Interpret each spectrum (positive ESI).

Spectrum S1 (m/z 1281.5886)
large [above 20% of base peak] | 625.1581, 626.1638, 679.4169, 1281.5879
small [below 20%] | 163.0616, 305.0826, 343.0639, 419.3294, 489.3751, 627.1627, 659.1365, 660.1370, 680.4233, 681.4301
Ion formula probably C61H94NaO27+. Some main peaks are unassigned, so the spectrum may be mixed. RT = 361 s

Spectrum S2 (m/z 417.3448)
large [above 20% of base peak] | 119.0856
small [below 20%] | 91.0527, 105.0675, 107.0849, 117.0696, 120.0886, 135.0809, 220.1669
Candidate ion formulas, none certain: C26H45N2O2+ (72% of fragment height). Fragments with one fitting formula: 135.0809 C9H11O+, 119.0856 C9H11+, 117.0696 C9H9+, 107.0849 C8H11+. RT = 376 s

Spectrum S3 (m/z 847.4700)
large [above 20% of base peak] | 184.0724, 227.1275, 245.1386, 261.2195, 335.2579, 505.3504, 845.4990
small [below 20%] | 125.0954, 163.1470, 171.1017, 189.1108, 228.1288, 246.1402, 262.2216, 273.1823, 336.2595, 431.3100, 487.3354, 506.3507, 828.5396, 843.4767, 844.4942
Fragments with one fitting formula: 171.1017 C9H15O3+, 163.1470 C12H19+. RT = 419 s

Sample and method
Source given for the study: food metagenome
Acquired on: maXis
Preparation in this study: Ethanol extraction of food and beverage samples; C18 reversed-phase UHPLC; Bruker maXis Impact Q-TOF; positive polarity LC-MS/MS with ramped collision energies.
Sample metadata: method: C18 RP-UHPLC, Bruker maXis Impact Q-TOF, positive mode LC-MS/MS; extract: ethanol; material: food and beverage
Title: Global Foodomics dataset 3500
